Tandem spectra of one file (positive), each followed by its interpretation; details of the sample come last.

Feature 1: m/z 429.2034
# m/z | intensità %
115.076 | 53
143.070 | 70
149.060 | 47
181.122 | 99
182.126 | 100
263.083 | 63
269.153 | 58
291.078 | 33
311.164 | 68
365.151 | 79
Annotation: Likely calcium adduct ion: CaC16H38N2O6Cl+. tR 8.7 min.

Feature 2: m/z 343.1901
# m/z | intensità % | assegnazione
145.101 | 7 | C11H13+
157.101 | 5 | C12H13+
240.232 | 100 | 
243.138 | 7 | C16H19O2+
265.158 | 16 | C19H21O+ loss of C2H6O3
269.153 | 99 | C18H21O2+ loss of C3H6O2
283.169 | 5 | C19H23O2+ loss of C2H4O2
293.153 | 17 | C20H21O2+ loss of CH6O2
311.164 | 97 | C20H23O3+ loss of CH4O
343.189 | 21 | precursor
Annotation: Ion formula probably C21H27O4+. tR 8.7 min.

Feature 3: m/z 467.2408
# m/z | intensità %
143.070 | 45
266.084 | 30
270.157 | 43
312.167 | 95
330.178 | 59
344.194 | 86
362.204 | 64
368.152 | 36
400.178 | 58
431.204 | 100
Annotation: By mass alone: 143.070 C7H11O3+. tR 8.7 min.

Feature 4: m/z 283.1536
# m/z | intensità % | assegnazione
131.086 | 24 | C10H11+
145.101 | 12 | C11H13+
155.085 | 27 | C12H11+
159.080 | 42 | 
173.096 | 70 | C12H13O+
183.080 | 9 | C13H11O+
191.106 | 12 | C12H15O2+ loss of C3H8O3
201.091 | 100 | C13H13O2+ loss of C2H10O3
219.101 | 26 | C13H15O3+ loss of C2H8O2
233.117 | 30 | C14H17O3+ loss of CH6O2
Annotation: Likely formula C15H22O5 ([M+H]+, ion C15H23O5+). tR 8.7 min.

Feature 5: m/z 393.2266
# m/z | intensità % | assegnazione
115.076 | 16 | C6H11O2+
143.070 | 17 | C7H11O3+
149.060 | 17 | C9H9O2+
269.154 | 31 | 
273.112 | 18 | 
287.164 | 35 | C18H23O3+
311.164 | 34 | C20H23O3+ loss of C2H10O3
329.175 | 100 | C20H25O4+ loss of C2H8O2
361.201 | 61 | C21H29O5+ loss of CH4O
393.221 | 28 | 
Annotation: Likely formula C22H32O6 ([M+H]+, ion C22H33O6+). tR 8.7 min.

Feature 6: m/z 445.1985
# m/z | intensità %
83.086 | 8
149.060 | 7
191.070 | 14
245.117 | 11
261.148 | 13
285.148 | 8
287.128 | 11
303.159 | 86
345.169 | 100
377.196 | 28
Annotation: Candidate ion formulas, none certain: C21H34O8P+ 0.76; C26H30NaO5+ 0.09. If right, neutral C21H33O8P, [M+H]+. If C21H34O8P+: peaks explained: 345.169 C20H25O5+, 303.159 C18H23O4+, 285.148 C18H21O3+, 261.148 C16H21O3+, 245.117 C15H17O3+, 191.070 C11H11O3+, 149.060 C9H9O2+, 83.086 C6H11+. tR 8.8 min.

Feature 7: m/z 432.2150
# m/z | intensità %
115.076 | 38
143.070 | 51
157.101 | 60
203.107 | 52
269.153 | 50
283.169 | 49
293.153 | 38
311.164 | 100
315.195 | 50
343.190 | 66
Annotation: By mass alone: 157.101 C12H13+, 143.070 C7H11O3+, 115.076 C6H11O2+. Candidate ion formulas, none certain: C20H35NO7P+ 0.08. tR 8.8 min.

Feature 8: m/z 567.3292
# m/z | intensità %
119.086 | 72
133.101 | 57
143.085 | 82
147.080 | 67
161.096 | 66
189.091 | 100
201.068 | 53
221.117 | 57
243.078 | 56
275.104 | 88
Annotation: By mass alone: 161.096 C11H13O+, 143.085 C11H11+, 119.086 C9H11+. tR 8.8 min.

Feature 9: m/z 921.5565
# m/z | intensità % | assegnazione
79.055 | 55 | C6H7+
81.034 | 53 | C5H5O+
81.070 | 100 | C6H9+
93.070 | 65 | C7H9+
95.050 | 64 | C6H7O+
107.086 | 56 | C8H11+
109.065 | 97 | C7H9O+
121.065 | 77 | C8H9O+
149.096 | 60 | C10H13O+
163.112 | 60 | C11H15O+
Annotation: Ion formula probably C50H81O15+. tR 8.9 min.

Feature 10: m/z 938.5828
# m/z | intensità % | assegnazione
79.055 | 55 | C6H7+
81.034 | 48 | C5H5O+
81.071 | 100 | C6H9+
93.070 | 62 | C7H9+
95.050 | 62 | C6H7O+
109.065 | 96 | C7H9O+
121.065 | 67 | C8H9O+
145.101 | 47 | C11H13+
149.096 | 54 | C10H13O+
163.112 | 61 | C11H15O+
Annotation: Likely formula C50H80O15 ([M+NH4]+, ion C50H84NO15+). tR 8.9 min.

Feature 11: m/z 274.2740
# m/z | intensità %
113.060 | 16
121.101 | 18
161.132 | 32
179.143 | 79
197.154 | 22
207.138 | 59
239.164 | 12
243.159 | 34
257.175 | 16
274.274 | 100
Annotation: Ion formula probably C16H36NO2+. This spectrum alone may not be enough to confirm it. Some main peaks are unassigned, so the spectrum may be mixed. tR 9.0 min.

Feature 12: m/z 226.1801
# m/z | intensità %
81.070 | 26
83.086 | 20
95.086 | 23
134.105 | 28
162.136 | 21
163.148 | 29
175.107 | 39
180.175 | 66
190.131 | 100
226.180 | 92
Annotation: Likely formula C13H23NO2 ([M+H]+, ion C13H24NO2+). tR 9.0 min.

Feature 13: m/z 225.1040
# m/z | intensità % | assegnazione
119.086 | 22 | C9H11+
123.117 | 12 | C9H15+
133.101 | 38 | 
147.080 | 17 | C10H11O+ loss of C3H7Cl
147.117 | 16 | C11H15+ loss of C2H3ClO
149.096 | 19 | C10H13O+ loss of C3H5Cl
161.132 | 24 | C12H17+ loss of CHClO
174.104 | 41 | 
175.112 | 15 | C12H15O+ loss of CH3Cl
189.127 | 100 | C13H17O+ loss of HCl
Annotation: Ion formula probably C13H18ClO+. tR 9.0 min.

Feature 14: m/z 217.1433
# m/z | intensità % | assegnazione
79.055 | 9 | C6H7+
83.086 | 18 | C6H11+
93.070 | 8 | C7H9+
97.102 | 77 | C7H13+
107.086 | 33 | C8H11+
125.096 | 100 | C8H13O+ loss of C3H8O3
135.080 | 25 | C9H11O+ loss of C2H10O3
153.091 | 20 | C9H13O2+ loss of C2H8O2
157.122 | 10 | C9H17O2+ (*CCCCCCCC(=O)OC)
203.128 | 49 | C10H19O4+ loss of CH2
Annotation: Likely Dimethyl azelate, COC(=O)CCCCCCCC(=O)OC (C11H20O4, [M+H]+). Likely class: Fatty Acyls. tR 9.1 min.
Ranked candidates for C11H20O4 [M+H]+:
- Dimethyl azelate, COC(=O)CCCCCCCC(=O)OC (71%)
- 10-Methoxy-10-oxodecanoic acid, COC(=O)CCCCCCCCC(=O)O (4%)
- something else (25%)

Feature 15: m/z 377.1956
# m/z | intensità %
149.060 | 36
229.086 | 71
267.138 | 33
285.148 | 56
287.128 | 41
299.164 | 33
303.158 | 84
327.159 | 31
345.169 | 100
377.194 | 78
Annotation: Losses from the precursor: CH4O to 345.169. tR 9.1 min.

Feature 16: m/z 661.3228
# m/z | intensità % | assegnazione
95.086 | 7 | C7H11+
162.128 | 13 | C11H16N+
174.128 | 5 | C12H16N+
192.138 | 98 | C12H18NO+
389.171 | 5 | C20H25N2O6+
490.233 | 5 | C28H32N3O5+
508.244 | 100 | C28H34N3O6+
629.297 | 17 | C35H41N4O7+ loss of CH4O
643.411 | 4 | 
661.323 | 72 | precursor
Annotation: Ion formula probably C36H45N4O8+. tR 9.1 min.

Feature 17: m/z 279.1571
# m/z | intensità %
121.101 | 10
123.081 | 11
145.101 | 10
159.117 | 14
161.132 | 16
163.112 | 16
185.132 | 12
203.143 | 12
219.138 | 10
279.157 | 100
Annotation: By mass alone: 163.112 C11H15O+, 161.132 C12H17+. Candidate ion formulas, none certain: C14H24NaO4+ 0.10. tR 9.1 min.

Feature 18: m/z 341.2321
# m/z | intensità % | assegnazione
95.050 | 34 | C6H7O+
95.086 | 34 | C7H11+
107.086 | 26 | C8H11+
109.102 | 38 | C8H13+
123.044 | 76 | C7H7O2+
123.081 | 29 | 
137.096 | 35 | C9H13O+
267.138 | 100 | 
287.200 | 33 | C19H27O2+ loss of 3 H2O
305.211 | 30 | C19H29O3+ loss of 2 H2O
Annotation: Likely formula C19H32O5 ([M+H]+, ion C19H33O5+). tR 9.1 min.

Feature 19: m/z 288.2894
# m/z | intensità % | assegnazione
88.076 | 15 | C4H10NO+
106.087 | 23 | C4H12NO2+
109.101 | 2 | C8H13+
117.055 | 4 | 
139.075 | 3 | 
179.107 | 3 | 
224.136 | 2 | 
227.200 | 3 | 
239.164 | 4 | 
288.289 | 100 | precursor
Annotation: The ion is C17H38NO2+. tR 9.2 min.
Ranked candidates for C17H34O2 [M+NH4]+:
- FA 17:0, CCCCCCCCCCCCCCCCC(=O)O (30%)
- Methyl hexadecanoate, CCCCCCCCCCCCCCCC(=O)OC (26%)
- something else (44%)

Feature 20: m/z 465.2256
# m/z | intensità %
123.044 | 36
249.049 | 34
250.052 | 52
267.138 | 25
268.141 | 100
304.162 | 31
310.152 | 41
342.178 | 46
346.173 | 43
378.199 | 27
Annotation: By mass alone: 123.044 C7H7O2+. tR 9.2 min.

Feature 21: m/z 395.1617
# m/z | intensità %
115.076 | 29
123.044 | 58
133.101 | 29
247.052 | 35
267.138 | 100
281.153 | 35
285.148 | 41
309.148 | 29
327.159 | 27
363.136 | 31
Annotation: Likely calcium adduct ion: CaC18H29NO6+. tR 9.2 min.

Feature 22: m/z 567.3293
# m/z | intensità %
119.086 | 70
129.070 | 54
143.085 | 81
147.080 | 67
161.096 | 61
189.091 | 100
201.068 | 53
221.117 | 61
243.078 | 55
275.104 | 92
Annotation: By mass alone: 161.096 C11H13O+, 143.085 C11H11+, 129.070 C10H9+, 119.086 C9H11+. tR 9.2 min.

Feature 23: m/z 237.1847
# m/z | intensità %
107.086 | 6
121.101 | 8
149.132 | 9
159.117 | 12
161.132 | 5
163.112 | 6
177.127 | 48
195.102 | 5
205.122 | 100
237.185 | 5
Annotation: The ion is C15H25O2+. Some main peaks are unassigned, so the spectrum may be mixed. tR 9.2 min.

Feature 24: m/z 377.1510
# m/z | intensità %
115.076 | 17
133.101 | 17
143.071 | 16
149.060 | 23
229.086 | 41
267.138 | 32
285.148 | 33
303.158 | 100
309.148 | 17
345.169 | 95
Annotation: Likely calcium adduct ion: CaC18H27NO5+. tR 9.2 min.

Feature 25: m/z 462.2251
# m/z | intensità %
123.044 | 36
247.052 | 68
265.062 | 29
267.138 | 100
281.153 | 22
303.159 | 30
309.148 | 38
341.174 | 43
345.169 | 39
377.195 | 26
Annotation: By mass alone: 123.044 C7H7O2+. tR 9.3 min.

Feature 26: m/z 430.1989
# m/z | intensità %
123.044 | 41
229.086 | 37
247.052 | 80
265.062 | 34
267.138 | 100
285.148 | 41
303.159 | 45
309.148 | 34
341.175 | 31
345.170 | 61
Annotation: By mass alone: 123.044 C7H7O2+. tR 9.3 min.

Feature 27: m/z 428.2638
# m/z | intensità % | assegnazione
115.076 | 6 | C6H11O2+
121.101 | 7 | 
123.081 | 9 | 
125.060 | 13 | C7H9O2+
143.070 | 7 | C7H11O3+
163.112 | 22 | C11H15O+
181.122 | 100 | C11H17O2+
329.174 | 12 | C20H25O4+ loss of C2H13NO3
361.201 | 13 | C21H29O5+ loss of CH9NO2
379.132 | 8 | 
Annotation: Likely formula C22H34O7 ([M+NH4]+, ion C22H38NO7+). tR 9.4 min.

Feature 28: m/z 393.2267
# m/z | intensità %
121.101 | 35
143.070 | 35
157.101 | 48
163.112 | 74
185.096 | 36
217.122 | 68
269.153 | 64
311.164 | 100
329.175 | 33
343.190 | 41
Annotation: Candidate ion formulas, none certain: C22H33O6+ 0.83. If C22H33O6+: main product ions: 343.190 C21H27O4+, 329.175 C20H25O4+, 311.164 C20H23O3+, 217.122 C14H17O2+, 185.096 C13H13O+, 163.112 C11H15O+, 157.101 C12H13+, 143.070 C7H11O3+. tR 9.4 min.

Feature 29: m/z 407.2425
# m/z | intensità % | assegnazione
115.076 | 83 | C6H11O2+
123.081 | 53 | 
143.071 | 72 | C7H11O3+
145.101 | 36 | C11H13+
157.101 | 55 | C12H13+
163.112 | 40 | C11H15O+
217.122 | 56 | C14H17O2+
269.154 | 74 | 
311.164 | 100 | C20H23O3+ loss of C3H12O3
407.243 | 95 | precursor
Annotation: Ion formula probably C23H35O6+. tR 9.4 min.

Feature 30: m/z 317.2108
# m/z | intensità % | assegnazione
81.070 | 34 | C6H9+
95.086 | 37 | C7H11+
107.086 | 20 | C8H11+
109.101 | 21 | C8H13+
123.081 | 18 | 
123.117 | 40 | C9H15+
137.132 | 37 | C10H17+
191.143 | 43 | C13H19O+
299.200 | 78 | C20H27O2+ loss of H2O
317.211 | 100 | precursor
Annotation: Likely formula C20H28O3 ([M+H]+, ion C20H29O3+). tR 9.4 min.
Ranked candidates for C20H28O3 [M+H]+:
- hydroxyretinoate, CC(C=CC1=C(C)C(O)CCC1(C)C)=CC=CC(C)=CC(=O)O (6%)
- CC(C=CC=C(C)C1=CC2C(C)(C)CCCC2(C)O1)=CC(=O)O (4%)
- something else (90%)

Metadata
Source given for the study: environmental samples
Instrument: Q Exactive
Extract: PPL solid-phase extraction
Material: seawater dissolved organic matter
Project: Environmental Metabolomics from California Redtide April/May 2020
